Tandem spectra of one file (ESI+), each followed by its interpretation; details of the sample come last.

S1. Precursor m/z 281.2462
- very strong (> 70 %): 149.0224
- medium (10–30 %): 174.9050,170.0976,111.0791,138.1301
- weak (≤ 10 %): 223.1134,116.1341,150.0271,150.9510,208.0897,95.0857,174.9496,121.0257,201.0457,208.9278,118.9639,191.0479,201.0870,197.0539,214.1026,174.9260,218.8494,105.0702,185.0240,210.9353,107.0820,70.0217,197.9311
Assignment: Tentative composition C18H33O2+. Much of the strong signal is not assigned to this ion. Observed at 10.0 min.

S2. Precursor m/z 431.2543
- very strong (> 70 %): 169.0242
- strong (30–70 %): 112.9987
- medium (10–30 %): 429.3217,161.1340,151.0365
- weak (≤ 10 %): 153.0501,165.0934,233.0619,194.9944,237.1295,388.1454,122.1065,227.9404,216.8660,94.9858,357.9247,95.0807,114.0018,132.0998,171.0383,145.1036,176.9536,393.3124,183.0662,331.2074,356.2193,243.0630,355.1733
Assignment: Fragments with one fitting formula: 171.0383 C6H7N2O4+. Observed at 10.1 min.

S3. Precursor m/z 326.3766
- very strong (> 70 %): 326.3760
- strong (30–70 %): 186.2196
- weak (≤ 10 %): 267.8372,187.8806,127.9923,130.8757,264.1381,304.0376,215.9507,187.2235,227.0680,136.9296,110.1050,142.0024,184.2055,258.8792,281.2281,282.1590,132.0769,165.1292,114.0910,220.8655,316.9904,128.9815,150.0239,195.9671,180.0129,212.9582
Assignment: Tentatively Didecyl-dimethylammonium, CCCCCCCCCC[N+](C)(C)CCCCCCCCCC or a related isomer (C22H48N, [M]+). Observed at 10.1 min.

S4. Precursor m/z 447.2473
- very strong (> 70 %): 169.0243,112.9988
- strong (30–70 %): 337.2719 [C19H38NaO3+]
- medium (10–30 %): 339.2885,338.2757,109.1002 [C8H13+],134.9792,121.0989,95.0841 [C7H11+],313.2733 [C19H37O3+]
- weak (≤ 10 %): 447.2428 [C20H41NaO7P+ precursor],314.2775,209.0190,383.1488,179.1791 [C13H23+],148.9768,263.2368 [C18H31O+],107.0842 [C8H11+],245.2239,147.1177,167.1379,135.1116,319.2631,401.1723,165.1654,187.0379,437.1952,444.3338
Assignment: Tentatively CCCCCCCCCCCCCCCC(=O)OCC(O)COP(=O)(O)OC or a related isomer (C20H41O7P, [M+Na]+). (p = 0.53). Observed at 10.1 min.
Structure candidates for C20H41O7P [M+Na]+, most likely first: CCCCCCCCCCCCCCCC(=O)OCC(O)COP(=O)(O)OC 0.53 | other 0.47

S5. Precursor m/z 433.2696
- very strong (> 70 %): 169.0242 [C4H10O5P+]
- strong (30–70 %): 112.9990 [CH6O4P+]
- medium (10–30 %): 170.0303,259.0679,93.0698 [C7H9+],109.0998 [C8H13+],64.9697,151.1514,193.1888
- weak (≤ 10 %): 351.1837,175.1496,135.1190,151.1001,163.1467 [C12H19+],181.1349,187.1391,350.0819,265.0338,147.1410,185.8876,133.9247,132.0153,187.0222,205.1239,151.0756 [C9H11O2+],202.0239,213.0453,380.1586
Assignment: Tentative composition C22H42O6P+. (p = 0.79). Observed at 10.2 min.
Structure candidates for C22H41O6P [M+H]+, most likely first: CCCCCCCCC=CCCCCCCCC(=O)OCC1COP(=O)(OC)O1 0.16 | CCCCCCCCC=CCCCCCCCC(=O)OC1COP(=O)(O)CC1O 0.08 | other 0.76

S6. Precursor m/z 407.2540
- very strong (> 70 %): 112.9990 [CH6O4P+],169.0247 [C4H10O5P+]
- medium (10–30 %): 335.1641
- weak (≤ 10 %): 331.1458,170.0275,258.9719,319.0499,94.9917,110.0674,231.9010,165.9859,189.0337,137.0249,353.1881,139.0151 [C3H8O4P+],132.0906,155.0101 [C3H8O5P+],224.9849,190.9929,198.9926,155.9861,197.9226,279.1650,167.9715,183.0016,151.1489,167.1430 [C11H19O+],174.9733
Assignment: Likely formula C20H39O6P ([M+H]+, ion C20H40O6P+). This scan alone may not settle the call. (p = 0.76). Observed at 10.2 min.
Structure candidates, most likely first: CCCCCCCCCCCCCCCC(=O)OCC1COP(=O)(OC)O1 as [M+H]+ (in silico) 0.11 | CCCCCCCCCCCCCCCC(=O)OCC(O)COP(=O)(O)OC as [M+H-H2O]+ 0.06 | other 0.83

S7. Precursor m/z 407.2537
- very strong (> 70 %): 169.0246 [C4H10O5P+]
- strong (30–70 %): 112.9989 [CH6O4P+]
- medium (10–30 %): 170.0264
- weak (≤ 10 %): 323.2211,139.0115,319.1953,335.1685,88.8836,344.1855,217.0942,405.2799,171.0356,213.9193,69.0140,335.0239,94.9853,116.0505,168.9751,184.0760,155.0069,102.0822,315.1419,146.1347,167.7989,226.0363,151.1439,115.0015,170.0518
Assignment: Tentative composition C20H40O6P+. (p = 0.55). Observed at 10.2 min.
Structure candidates for C20H39O6P [M+H]+, most likely first: (4-hexadecanoyloxy-3-oxobutyl)phosphonic acid, CCCCCCCCCCCCCCCC(=O)OCC(=O)CCP(=O)(O)O 0.09 | O=CCCCCCCCCCCCCCCCOC1CP(=O)(O)OCC1O 0.04 | CCCCCCCCCCCCCCCC(=O)OC1CP(=O)(O)OCC1O 0.04 | other 0.83

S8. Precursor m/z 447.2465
- very strong (> 70 %): 169.0247,337.2732
- strong (30–70 %): 447.2459 [C20H41NaO7P+ precursor],112.9994,313.2734 [C19H37O3+]
- medium (10–30 %): 209.0163 [C4H11NaO6P+],339.2892,134.9796,263.2329 [C16H32NaO+],187.0354,121.0999 [C9H13+],257.2440 [C16H33O2+],419.1783,245.2207,123.1139,314.2785,365.1395,429.2360 [C20H39NaO6P+],368.7724
- weak (≤ 10 %): 163.1441,335.2532 [C19H36NaO3+],109.1000 [C8H13+],383.1497,386.1230,95.0880,329.2169,105.0803,421.1564
Assignment: Tentative composition C20H41NaO7P+. This ion alone may not settle the call. (p = 0.51). Observed at 10.2 min.

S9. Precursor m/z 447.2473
- very strong (> 70 %): 447.2465 [C20H41NaO7P+ precursor],337.2715 [C19H38NaO3+],112.9989,169.0242,313.2729 [C19H37O3+]
- strong (30–70 %): 134.9796
- medium (10–30 %): 209.0166 [C4H11NaO6P+],314.2755,263.2373 [C18H31O+],445.3430,176.9925,353.2638 [C19H38NaO4+],383.1497,401.1681,429.2267,339.2869 [C19H40NaO3+],175.1469 [C13H19+],187.0354,133.0993 [C10H13+],94.9896,338.2721,381.3105,420.1855
- weak (≤ 10 %): 143.0822,419.1751,136.9302,97.0648 [C6H9O+],153.1300
Assignment: Tentative composition C20H41NaO7P+. This spectrum alone may not be enough to confirm it. (p = 0.62). Observed at 10.2 min.
Structure candidates for C20H41O7P [M+Na]+, most likely first: CCCCCCCCCCCCCCCC(=O)OCC(O)COP(=O)(O)OC 0.33 | other 0.67

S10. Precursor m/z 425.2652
- very strong (> 70 %): 313.2719 [C19H37O3+],112.9987 [CH6O4P+],169.0251 [C4H10O5P+]
- medium (10–30 %): 314.2759
- weak (≤ 10 %): 187.0347 [C4H12O6P+],257.2453 [C16H33O2+],239.2346 [C16H31O+],94.9883 [CH4O3P+],123.1155 [C9H15+],95.0841 [C7H11+],151.0145,109.1004,221.2212,135.1178,187.0645,151.1487,170.0320,315.2771,53.9279
Assignment: Tentatively CCCCCCCCCCCCCCCC(=O)OCC(O)COP(=O)(O)OC or a related isomer (C20H41O7P, [M+H]+). Likely class: Glycerophospholipids. (p = 0.61). Observed at 10.3 min.
Structure candidates for C20H41O7P [M+H]+, most likely first: CCCCCCCCCCCCCCCC(=O)OCC(O)COP(=O)(O)OC 0.61 | CCCCCCCCCCCCCCCC(=O)OC(CO)COP(=O)(O)OC (in silico) 0.05 | other 0.34

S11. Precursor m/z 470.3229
- very strong (> 70 %): 169.0238 [C4H10O5P+],313.2714 [C19H37O3+],112.9984 [CH6O4P+]
- strong (30–70 %): 156.9627,314.2803,341.3017 [C21H41O3+],437.1945
- medium (10–30 %): 337.2721 [C21H37O3+],109.1039,338.2773 [C17H41NO3P+],340.2902,339.2867 [C21H39O3+],134.9805,262.7763,459.1305,240.0044,238.0836,342.3087
- weak (≤ 10 %): 150.9827,313.3141,187.0314,200.0311 [C4H11NO6P+],171.0330,315.1913 [C13H32O6P+],438.2067,455.2499,125.0009,284.1188
Assignment: Tentatively CCCCCCCCCCCCCCCCCC(=O)OCC(O)COP(=O)(O)OC or a related isomer (C22H45O7P, [M+NH4]+). (p = 0.50). Observed at 10.4 min.
Structure candidates for C22H45O7P [M+NH4]+, most likely first: CCCCCCCCCCCCCCCCCC(=O)OCC(O)COP(=O)(O)OC 0.40 | CCCCCCCCCCCCCCCC(=O)OCC(O)COP(=O)(O)OCCC 0.05 | (2-methoxy-3-phosphonooxypropyl) octadecanoate, CCCCCCCCCCCCCCCCCC(=O)OCC(COP(=O)(O)O)OC 0.03 | other 0.52

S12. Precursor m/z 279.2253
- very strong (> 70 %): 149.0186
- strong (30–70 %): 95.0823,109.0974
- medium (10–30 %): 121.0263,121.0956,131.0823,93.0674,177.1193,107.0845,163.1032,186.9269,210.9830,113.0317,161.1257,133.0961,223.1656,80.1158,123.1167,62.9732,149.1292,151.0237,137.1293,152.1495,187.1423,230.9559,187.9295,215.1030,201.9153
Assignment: Fragments with one fitting formula: 121.0956 C4H13N2O2+. Observed at 10.4 min.

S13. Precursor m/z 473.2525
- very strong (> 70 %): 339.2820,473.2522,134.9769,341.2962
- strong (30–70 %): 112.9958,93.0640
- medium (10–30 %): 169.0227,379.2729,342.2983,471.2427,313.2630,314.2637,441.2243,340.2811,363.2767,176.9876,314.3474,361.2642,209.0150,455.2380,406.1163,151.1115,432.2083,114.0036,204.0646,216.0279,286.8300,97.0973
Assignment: Neutral losses: CH4O to 441.2243. Fragments with one fitting formula: 169.0227 C6H5N2O4+, 151.1115 C10H15O+. Observed at 10.5 min.

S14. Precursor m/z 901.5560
- very strong (> 70 %): 169.0242 [C4H10O5P+],339.2871 [C21H39O3+]
- medium (10–30 %): 340.2896,433.2675 [C22H42O6P+],447.2457 [C22H40O7P+],341.3023 [C21H41O3+],112.9992 [CH6O4P+],474.2645,448.2491,187.0364,435.2832 [C22H44O6P+],473.2617 [C24H42O7P+]
- weak (≤ 10 %): 129.1004,337.2710 [C21H37O3+],120.0769,434.2712,342.3081,475.2788,134.9797,159.0895,228.1355,285.1569,339.3256 [C22H43O2+],213.0876 [C7H18O5P+],97.1072,221.0988,227.1806,746.1520
Assignment: Tentative composition C44H87O14P2+. This ion alone may not settle the call. (p = 0.67). Observed at 10.5 min.

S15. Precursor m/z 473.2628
- very strong (> 70 %): 473.2634 [C22H43NaO7P+ precursor]
- strong (30–70 %): 339.2871,134.9810 [CH5NaO4P+]
- medium (10–30 %): 209.0157 [C4H11NaO6P+],169.0241,379.2809 [C21H40NaO4+],341.3041 [C21H41O3+]
- weak (≤ 10 %): 176.9906 [C3H7NaO5P+],342.3092,313.2737 [C19H37O3+],340.2937,381.3003,441.2410,165.1587,149.1330,111.1149,109.1018 [C8H13+],135.1143,471.2380,112.9990,91.0519,337.2766,341.3593,455.2641,265.2523 [C18H33O+],135.9874,188.0049,314.2733
Assignment: Tentatively CCCCCCCCC=CCCCCCCCC(=O)OCC(O)COP(=O)(O)OC or a related isomer (C22H43O7P, [M+Na]+). (p = 0.50). Observed at 10.6 min.
Structure candidates for C22H43O7P [M+Na]+, most likely first: CCCCCCCCC=CCCCCCCCC(=O)OCC(O)COP(=O)(O)OC 0.40 | (2-methoxy-3-phosphonooxypropyl) (Z)-octadec-9-enoate, CCCCCCCCC=CCCCCCCCC(=O)OCC(COP(=O)(O)O)OC 0.31 | CCCCCCCCC=CCCCCCCCC(=O)OC(CO)COP(=O)(O)OC 0.06 | other 0.23

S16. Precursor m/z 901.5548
- very strong (> 70 %): 169.0241 [C4H10O5P+],339.2875 [C21H39O3+]
- medium (10–30 %): 433.2719,340.2917,341.3025 [C21H41O3+],473.2632,447.2462 [C22H40O7P+]
- weak (≤ 10 %): 187.0341 [C4H12O6P+],448.2534,112.9980 [CH6O4P+],475.2771 [C24H44O7P+],434.2715,265.2504 [C18H33O+],134.9830 [C3H4O4P+],474.2645,337.2697 [C21H37O3+],435.2847,170.0316,169.0993,129.1109,183.1523,342.3026,123.1146,244.0807,159.0897,452.2567,120.0800,256.1296
Assignment: Tentative composition C44H87O14P2+. This ion alone may not settle the call. (p = 0.72). Observed at 10.6 min.

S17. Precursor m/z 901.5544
- very strong (> 70 %): 339.2875 [C21H39O3+],169.0248 [C4H10O5P+]
- medium (10–30 %): 433.2690,341.3017 [C21H41O3+],340.2913
- weak (≤ 10 %): 473.2632,112.9990 [CH6O4P+],434.2748,187.0394,447.2468,265.2493 [C18H33O+],435.2822 [C22H44O6P+],475.2776,448.2491,337.2721,109.1005,129.0986,250.1175,277.1329,226.1146,135.1153,342.3049,171.0254,159.0937
Assignment: Tentative composition C44H87O14P2+. This ion alone may not settle the call. (p = 0.60). Observed at 10.7 min.

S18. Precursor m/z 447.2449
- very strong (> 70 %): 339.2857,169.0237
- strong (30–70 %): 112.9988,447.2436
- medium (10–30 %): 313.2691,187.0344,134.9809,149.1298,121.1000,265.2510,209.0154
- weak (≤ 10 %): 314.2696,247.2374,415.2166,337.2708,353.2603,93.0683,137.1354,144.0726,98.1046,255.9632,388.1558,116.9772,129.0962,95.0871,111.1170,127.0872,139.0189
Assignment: Fragments with one fitting formula: 121.1000 C9H13+, 111.1170 C8H15+. Observed at 10.7 min.

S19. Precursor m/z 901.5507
- very strong (> 70 %): 169.0234,339.2864 [C21H39O3+]
- strong (30–70 %): 433.2666 [C22H42O6P+]
- medium (10–30 %): 340.2891,341.3012 [C21H41O3+],447.2454,187.0331,112.9979 [CH6O4P+]
- weak (≤ 10 %): 434.2726,473.2619 [C24H42O7P+],435.2769,129.1009,265.2480,170.0288,474.2637,475.2741,342.3103,448.2449,337.2698,205.0631,120.0826,123.1228,449.2500,157.1252,476.2860,213.0790,187.1082,231.1176
Assignment: Tentative composition C44H87O14P2+. This ion alone may not settle the call. (p = 0.68). Observed at 10.8 min.

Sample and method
Sample origin: Homo sapiens
Instrument: maXis
Method: aqueous extract, maXis
Material: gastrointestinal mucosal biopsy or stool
Study: Human dataset
Keywords: Human, Gastrointestinal tract
